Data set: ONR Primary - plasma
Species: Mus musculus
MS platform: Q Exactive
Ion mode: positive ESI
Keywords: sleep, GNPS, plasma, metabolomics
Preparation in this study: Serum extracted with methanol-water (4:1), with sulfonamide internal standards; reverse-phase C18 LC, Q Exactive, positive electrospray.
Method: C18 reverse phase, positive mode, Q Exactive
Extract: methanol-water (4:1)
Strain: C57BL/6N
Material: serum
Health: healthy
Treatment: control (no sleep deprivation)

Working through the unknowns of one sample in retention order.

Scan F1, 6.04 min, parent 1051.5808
62.0604:43[C2H8NO+] 67.0545:8[C5H7+] 79.0544:6[C6H7+] 81.0700:7[C6H9+] 86.0965:13[C5H12N+] 91.0542:8[C7H7+] 93.0700:10[C7H9+] 95.0856:7[C7H11+] 98.9842:6[H4O4P+] 104.1070:100[C5H14NO+] 105.0698:7[C8H9+] 105.1102:6 119.0854:7[C9H11+] 131.0851:7[C10H11+] 145.1013:5[C11H13+] 184.0733:40[C5H15NO4P+] 354.2791:7[C24H36NO+] 385.2736:56 386.2756:6 508.2826:13 520.3384:7 526.2927:17
ID: Tentatively the lipid LPE 22:6 (C27H44NO7P, [2M+H]+). This ion alone may not settle the call. Estimated probability 0.51.

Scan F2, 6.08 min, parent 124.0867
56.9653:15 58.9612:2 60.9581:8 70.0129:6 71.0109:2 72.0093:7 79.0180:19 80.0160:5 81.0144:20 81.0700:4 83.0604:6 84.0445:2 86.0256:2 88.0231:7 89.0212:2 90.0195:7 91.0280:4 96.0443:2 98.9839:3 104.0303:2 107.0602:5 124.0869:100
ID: Tentative composition C6H10N3+.

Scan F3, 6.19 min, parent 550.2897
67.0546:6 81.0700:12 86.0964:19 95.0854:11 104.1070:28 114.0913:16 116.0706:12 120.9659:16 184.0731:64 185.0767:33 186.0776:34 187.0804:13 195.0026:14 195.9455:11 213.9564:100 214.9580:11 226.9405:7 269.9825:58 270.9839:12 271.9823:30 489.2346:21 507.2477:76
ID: Ion formula C27H46NNaO7P+; adduct and structure open. This ion alone may not settle the call.

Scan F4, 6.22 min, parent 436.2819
67.0548:8[C5H7+] 71.0858:13[C5H11+] 81.0704:21[C6H9+] 83.0858:10[C6H11+] 95.0856:14[C7H11+] 97.1011:10[C7H13+] 98.9843:9[C2H4KO2+] 104.1069:26[C5H14NO+] 155.0104:100[C5H8KO3+] 165.0910:24[C10H13O2+] 171.1014:10[C9H15O3+] 184.0735:10[C7H15KNO2+] 192.1389:11[C12H18NO+] 239.2377:8[C16H31O+] 282.2791:47[C18H36NO+] 290.2111:7 291.1959:54 291.2276:8 313.2715:13 330.1809:8 331.1803:7 393.2405:29[C21H38KO4+ (loss of C2H5N)]
ID: Probably CAR 16:1, C23H43NO4, as [M+K]+. This ion alone may not settle the call. Estimated probability 0.83.

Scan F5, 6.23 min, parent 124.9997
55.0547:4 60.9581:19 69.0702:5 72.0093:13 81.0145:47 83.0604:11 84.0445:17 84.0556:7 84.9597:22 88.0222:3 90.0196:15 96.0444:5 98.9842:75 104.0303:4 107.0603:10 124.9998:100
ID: Ion C2H6O4P+, likely [M+H]+ of C2H5O4P; structure open.

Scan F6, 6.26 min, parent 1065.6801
86.0965:17[C5H12N+] 104.1070:100[C5H14NO+] 105.1103:9 146.9816:7[C2H5NaO4P+] 184.0734:51 459.2503:5 496.3409:6
ID: Tentative composition C52H104N2NaO14P2+. This ion alone may not settle the call. Estimated probability 0.75.

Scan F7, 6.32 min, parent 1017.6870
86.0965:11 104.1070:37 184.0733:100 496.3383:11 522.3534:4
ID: By mass alone: 104.1070 C5H14NO+, 86.0965 C5H12N+. Often a marker: 104.1070 (choline); isomers are possible.

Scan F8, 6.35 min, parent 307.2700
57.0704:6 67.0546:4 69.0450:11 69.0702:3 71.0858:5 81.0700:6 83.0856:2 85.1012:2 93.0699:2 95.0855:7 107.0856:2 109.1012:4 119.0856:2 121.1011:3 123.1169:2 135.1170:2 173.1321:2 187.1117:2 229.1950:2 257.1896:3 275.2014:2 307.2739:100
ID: By mass alone: 107.0856 C8H11+, 95.0855 C7H11+, 93.0699 C7H9+, 85.1012 C6H13+, 83.0856 C6H11+, 81.0700 C6H9+, 71.0858 C5H11+, 69.0702 C5H9+, 69.0450 C3H5N2+, 67.0546 C5H7+, 57.0704 C4H9+. Candidate ion formulas, none certain: C14H35N4O3+ (score 0.22, explains 84%).

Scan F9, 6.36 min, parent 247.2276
57.0703:29[C4H9+] 67.0546:36[C5H7+] 69.0703:16[C5H9+] 71.0858:20[C5H11+] 79.0546:21[C6H7+] 81.0700:51[C6H9+] 83.0856:19[C6H11+] 93.0700:48[C7H9+] 95.0854:48[C7H11+] 97.1011:13[C7H13+] 107.0856:47[C8H11+] 109.1012:31[C8H13+] 121.1012:100[C9H13+] 124.0871:46 131.0013:13 133.1010:7 135.1169:84[C10H15+] 149.0123:21 149.1324:34[C11H17+ (loss of C3H14O3)] 163.1481:18[C12H19+ (loss of C2H12O3)] 165.1634:10[C12H21+ (loss of C2H10O3)] 229.1955:11
ID: Ion C14H31O3+, likely [M+H]+ of C14H30O3; structure open. This scan alone may not settle the call. Estimated probability 0.75.
Chance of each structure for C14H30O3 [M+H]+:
0.48 2-(2-decoxyethoxy)ethanol, CCCCCCCCCCOCCOCCO
0.52 not listed

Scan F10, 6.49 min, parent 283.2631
55.0547:29[C4H7+] 57.0704:59[C4H9+] 67.0546:39[C5H7+] 69.0702:56[C5H9+] 71.0858:62[C5H11+] 81.0700:90[C6H9+] 83.0857:64[C6H11+] 85.1012:24[C6H13+] 93.0699:23[C7H9+] 95.0855:91[C7H11+] 97.1012:38[C7H13+] 98.9754:22 107.0856:35[C8H11+] 109.1012:47[C8H13+] 121.1013:34[C9H13+] 123.1168:27[C9H15+] 135.1168:34[C10H15+] 149.1325:21[C11H17+] 221.0335:19 242.1351:100 251.1405:40 263.1500:24
ID: Ion C18H35O2+, likely [M+H]+ of C18H34O2; structure open. Estimated probability 0.79.

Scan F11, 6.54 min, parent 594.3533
59.0496:6[C3H7O+] 86.0965:12[C5H12N+] 89.0598:6 104.1070:100[C5H14NO+] 146.9815:12[C2H5NaO4P+] 159.0579:4 535.2791:16[C27H45NaO7P+ (loss of C3H9N)]
ID: Tentatively the lipid LPC 22:4 (C30H54NO7P, [M+Na]+). Estimated probability 0.61.

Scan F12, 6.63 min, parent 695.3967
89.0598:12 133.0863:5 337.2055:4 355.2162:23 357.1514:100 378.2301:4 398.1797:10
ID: By mass alone: 133.0863 C6H13O3+, 89.0598 C4H9O2+.

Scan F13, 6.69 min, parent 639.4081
59.0495:8[C3H7O+] 70.0648:3 87.0441:6[C4H7O2+] 89.0597:32[C4H9O2+] 104.1070:4 121.1012:4[C9H13+] 133.0858:14[C6H13O3+] 177.1118:4[C8H17O4+] 212.1209:4 256.7511:4 513.6191:4 639.4094:100[C33H60NaO10+ (precursor)]
ID: [M+Na]+ of C33H60O10; probably Nonoxynol-9, CCCCCCCCCc1ccc(OCCOCCOCCOCCOCCOCCOCCOCCOCCO)cc1 or a near isomer. This ion alone may not settle the call. Estimated probability 0.77.

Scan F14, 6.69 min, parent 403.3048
55.0547:4[C4H7+] 57.0339:6[C3H5O+] 57.0704:17[C4H9+] 67.0546:7[C5H7+] 69.0339:23[C4H5O+] 69.0703:5[C5H9+] 71.0859:14[C5H11+] 81.0337:9[C5H5O+] 81.0699:9[C6H9+] 83.0492:15[C5H7O+] 83.0856:9[C6H11+] 85.0285:8[C4H5O2+] 85.1013:9[C6H13+] 95.0857:15[C7H11+] 99.0441:5[C5H7O2+] 109.1011:9[C8H13+] 111.0443:9[C6H7O2+] 129.0546:27[C6H9O3+] 283.2629:100[C18H35O2+] 284.2661:32
ID: Ion C22H43O6+, likely [M+H]+ of C22H42O6; structure open. Estimated probability 0.76.
Chance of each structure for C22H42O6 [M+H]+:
0.11 Span 40, CCCCCCCCCCCCCCCC(=O)OCC(O)C1OCC(O)C1O
0.89 not listed

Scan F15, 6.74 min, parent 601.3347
57.0704:15[C4H9+] 71.0859:15[C5H11+] 81.0700:8[C6H9+] 83.0857:5[C6H11+] 85.1013:10[C6H13+] 89.0598:5[C4H9O2+] 95.0855:11[C7H11+] 97.1012:6[C7H13+] 98.9841:13[H4O4P+] 109.1012:6[C8H13+] 155.0104:34[C3H8O5P+] 341.3052:100[C21H41O3+] 342.3086:13
ID: Probably LPI 18:0, C27H53O12P, as [M+H]+. Estimated probability 0.73.
